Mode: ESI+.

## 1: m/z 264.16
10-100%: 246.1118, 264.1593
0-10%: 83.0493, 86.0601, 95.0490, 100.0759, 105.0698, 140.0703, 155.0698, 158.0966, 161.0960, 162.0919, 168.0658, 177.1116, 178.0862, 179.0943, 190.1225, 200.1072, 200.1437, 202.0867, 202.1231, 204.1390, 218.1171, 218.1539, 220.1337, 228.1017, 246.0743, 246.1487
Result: Small ions: 100.0759 C5H10NO+, 86.0601 C4H8NO+. Retention time: 168 s.

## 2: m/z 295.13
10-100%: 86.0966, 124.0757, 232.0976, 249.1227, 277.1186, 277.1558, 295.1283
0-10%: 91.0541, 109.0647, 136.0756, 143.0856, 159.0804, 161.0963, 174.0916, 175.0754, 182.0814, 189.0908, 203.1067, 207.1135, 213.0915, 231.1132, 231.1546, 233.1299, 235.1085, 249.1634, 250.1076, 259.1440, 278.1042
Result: Small ions: 143.0856 C11H11+, 124.0757 C7H10NO+, 91.0541 C7H7+, 86.0966 C5H12N+. Commonly read as 86.0966 (leucine or isoleucine immonium), though other structures fit. Retention time: 170 s.

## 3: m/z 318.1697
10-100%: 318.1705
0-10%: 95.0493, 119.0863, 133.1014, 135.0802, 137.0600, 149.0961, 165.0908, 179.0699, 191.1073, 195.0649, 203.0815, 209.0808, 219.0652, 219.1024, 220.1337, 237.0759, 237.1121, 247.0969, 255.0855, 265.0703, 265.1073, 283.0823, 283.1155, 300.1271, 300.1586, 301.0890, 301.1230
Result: Small ions: 149.0961 C10H13O+, 133.1014 C10H13+, 119.0863 C9H11+, 95.0493 C6H7O+. Retention time: 164 s.

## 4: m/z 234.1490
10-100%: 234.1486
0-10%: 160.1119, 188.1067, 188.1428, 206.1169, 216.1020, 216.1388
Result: Small ions: 160.1119 C11H14N+. Retention time: 167 s.

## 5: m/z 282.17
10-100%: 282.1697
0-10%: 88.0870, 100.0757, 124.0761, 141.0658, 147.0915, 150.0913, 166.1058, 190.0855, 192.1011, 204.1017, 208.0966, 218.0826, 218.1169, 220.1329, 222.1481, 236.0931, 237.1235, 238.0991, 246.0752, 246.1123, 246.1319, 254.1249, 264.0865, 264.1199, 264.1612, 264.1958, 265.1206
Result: Small ions: 147.0915 C9H11N2+, 124.0761 C7H10NO+, 100.0757 C5H10NO+, 88.0870 C3H10N3+. Retention time: 164 s.

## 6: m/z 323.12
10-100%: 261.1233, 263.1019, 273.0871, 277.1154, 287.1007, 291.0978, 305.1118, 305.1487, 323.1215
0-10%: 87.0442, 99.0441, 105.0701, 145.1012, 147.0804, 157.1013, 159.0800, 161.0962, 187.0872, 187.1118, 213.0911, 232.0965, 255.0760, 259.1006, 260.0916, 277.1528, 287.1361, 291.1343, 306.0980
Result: Small ions: 157.1013 C12H13+, 145.1012 C11H13+, 105.0701 C8H9+, 99.0441 C5H7O2+, 87.0442 C4H7O2+. Retention time: 166 s.

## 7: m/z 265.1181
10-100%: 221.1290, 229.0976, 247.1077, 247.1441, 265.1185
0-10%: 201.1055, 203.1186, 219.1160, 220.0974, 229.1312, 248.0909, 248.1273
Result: No annotation. Retention time: 168 s.

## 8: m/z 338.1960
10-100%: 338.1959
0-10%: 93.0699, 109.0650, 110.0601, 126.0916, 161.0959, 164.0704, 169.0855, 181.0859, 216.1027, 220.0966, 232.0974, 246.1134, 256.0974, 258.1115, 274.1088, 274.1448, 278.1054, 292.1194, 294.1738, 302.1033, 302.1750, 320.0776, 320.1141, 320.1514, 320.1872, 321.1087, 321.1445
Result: Small ions: 126.0916 C7H12NO+, 110.0601 C6H8NO+, 109.0650 C7H9O+, 93.0699 C7H9+. Retention time: 163 s.

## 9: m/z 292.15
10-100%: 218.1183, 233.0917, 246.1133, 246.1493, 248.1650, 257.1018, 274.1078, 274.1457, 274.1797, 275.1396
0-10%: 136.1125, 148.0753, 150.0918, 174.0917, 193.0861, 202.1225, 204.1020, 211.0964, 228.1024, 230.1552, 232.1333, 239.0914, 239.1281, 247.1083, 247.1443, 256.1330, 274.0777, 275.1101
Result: Small ions: 150.0918 C9H12NO+, 136.1125 C9H14N+. Retention time: 171 s.

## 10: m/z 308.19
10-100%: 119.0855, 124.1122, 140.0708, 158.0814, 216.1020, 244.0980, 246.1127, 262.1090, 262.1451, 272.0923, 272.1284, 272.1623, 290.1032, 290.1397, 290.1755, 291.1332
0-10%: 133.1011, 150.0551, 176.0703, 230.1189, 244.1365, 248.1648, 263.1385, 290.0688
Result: Small ions: 133.1011 C10H13+, 124.1122 C8H14N+, 119.0855 C9H11+. Retention time: 170 s.

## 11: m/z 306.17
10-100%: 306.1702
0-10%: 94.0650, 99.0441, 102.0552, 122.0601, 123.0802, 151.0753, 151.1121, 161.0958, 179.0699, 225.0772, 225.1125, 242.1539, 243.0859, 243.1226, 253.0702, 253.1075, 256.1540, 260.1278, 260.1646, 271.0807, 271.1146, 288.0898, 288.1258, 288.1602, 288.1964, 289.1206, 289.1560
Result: Small ions: 151.1121 C10H15O+, 122.0601 C7H8NO+, 102.0552 C4H8NO2+, 99.0441 C5H7O2+, 94.0650 C6H8N+. Retention time: 164 s.

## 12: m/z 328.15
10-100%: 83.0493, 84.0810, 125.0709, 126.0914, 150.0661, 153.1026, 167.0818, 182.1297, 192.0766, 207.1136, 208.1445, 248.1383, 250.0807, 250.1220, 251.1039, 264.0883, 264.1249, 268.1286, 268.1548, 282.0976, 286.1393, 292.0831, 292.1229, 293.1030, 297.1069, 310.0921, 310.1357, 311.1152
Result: Small ions: 167.0818 C8H11N2O2+, 153.1026 C8H13N2O+, 126.0914 C7H12NO+, 125.0709 C6H9N2O+, 84.0810 C5H10N+, 83.0493 C5H7O+. Commonly read as 84.0810 (lysine or pipecolate immonium), though other structures fit. Retention time: 171 s.

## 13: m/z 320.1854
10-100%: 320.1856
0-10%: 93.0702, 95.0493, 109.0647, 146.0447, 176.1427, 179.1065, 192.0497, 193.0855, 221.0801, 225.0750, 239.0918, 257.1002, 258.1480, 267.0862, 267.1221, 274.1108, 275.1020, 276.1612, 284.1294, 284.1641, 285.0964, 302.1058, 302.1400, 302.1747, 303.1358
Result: Small ions: 95.0493 C6H7O+, 93.0702 C7H9+. Retention time: 163 s.

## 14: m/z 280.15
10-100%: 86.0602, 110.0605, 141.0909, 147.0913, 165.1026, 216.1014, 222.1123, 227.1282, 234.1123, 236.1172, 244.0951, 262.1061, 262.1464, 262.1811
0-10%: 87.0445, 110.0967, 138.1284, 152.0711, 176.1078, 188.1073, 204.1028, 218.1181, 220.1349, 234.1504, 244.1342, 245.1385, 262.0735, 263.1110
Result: Small ions: 165.1026 C9H13N2O+, 138.1284 C9H16N+, 110.0967 C7H12N+, 110.0605 C6H8NO+, 87.0445 C4H7O2+, 86.0602 C4H8NO+. Retention time: 169 s.

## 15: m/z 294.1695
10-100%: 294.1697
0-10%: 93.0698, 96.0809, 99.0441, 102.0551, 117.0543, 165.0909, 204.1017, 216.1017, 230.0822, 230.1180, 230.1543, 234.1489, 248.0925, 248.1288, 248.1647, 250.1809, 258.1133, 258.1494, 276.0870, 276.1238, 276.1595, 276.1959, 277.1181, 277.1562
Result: Small ions: 117.0543 C5H9O3+, 102.0551 C4H8NO2+, 99.0441 C5H7O2+, 96.0809 C6H10N+, 93.0698 C7H9+. Retention time: 163 s.

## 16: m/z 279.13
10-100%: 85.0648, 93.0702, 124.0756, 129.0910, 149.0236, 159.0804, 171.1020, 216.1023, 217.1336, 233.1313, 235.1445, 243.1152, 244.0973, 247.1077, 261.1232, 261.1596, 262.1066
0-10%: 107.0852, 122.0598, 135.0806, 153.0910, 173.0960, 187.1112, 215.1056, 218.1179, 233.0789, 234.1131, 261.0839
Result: Small ions: 171.1020 C9H15O3+, 135.0806 C9H11O+, 129.0910 C7H13O2+, 107.0852 C8H11+, 93.0702 C7H9+, 85.0648 C5H9O+. Retention time: 169 s.

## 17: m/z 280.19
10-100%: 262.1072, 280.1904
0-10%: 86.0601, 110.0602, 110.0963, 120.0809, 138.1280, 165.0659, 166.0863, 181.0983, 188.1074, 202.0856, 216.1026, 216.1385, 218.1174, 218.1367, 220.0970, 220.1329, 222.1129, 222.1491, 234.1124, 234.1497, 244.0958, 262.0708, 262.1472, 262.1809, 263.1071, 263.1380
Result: Small ions: 138.1280 C9H16N+, 120.0809 C8H10N+, 110.0963 C7H12N+, 110.0602 C6H8NO+, 86.0601 C4H8NO+. Retention time: 165 s.

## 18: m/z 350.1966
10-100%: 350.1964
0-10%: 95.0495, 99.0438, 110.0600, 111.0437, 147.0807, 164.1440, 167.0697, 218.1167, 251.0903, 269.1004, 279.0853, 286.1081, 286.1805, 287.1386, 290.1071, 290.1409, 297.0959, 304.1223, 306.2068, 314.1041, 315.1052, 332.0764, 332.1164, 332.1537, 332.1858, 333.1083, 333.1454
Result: Likely metal adduct ion. Retention time: 164 s.

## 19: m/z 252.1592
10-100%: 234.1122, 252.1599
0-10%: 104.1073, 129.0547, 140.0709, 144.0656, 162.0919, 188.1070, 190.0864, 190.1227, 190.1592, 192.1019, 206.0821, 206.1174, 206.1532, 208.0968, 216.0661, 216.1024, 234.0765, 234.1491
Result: Small ions: 144.0656 C6H10NO3+, 140.0709 C7H10NO2+, 129.0547 C6H9O3+, 104.1073 C5H14NO+. Commonly read as 104.1073 (choline), though other structures fit. Retention time: 166 s.

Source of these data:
Source given for the study: environmental samples
Instrument: Q Exactive
Preparation in this study: Seawater dissolved organic matter extracted by solid phase extraction on PPL cartridges; analysed by LC-MS/MS on a Q Exactive.
Study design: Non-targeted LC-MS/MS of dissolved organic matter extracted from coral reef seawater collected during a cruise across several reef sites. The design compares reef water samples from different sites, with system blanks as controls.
Extract: PPL solid phase extraction
Material: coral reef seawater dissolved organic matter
Setting: coral reef
Data set: Coral Reef DOM - HRAMP
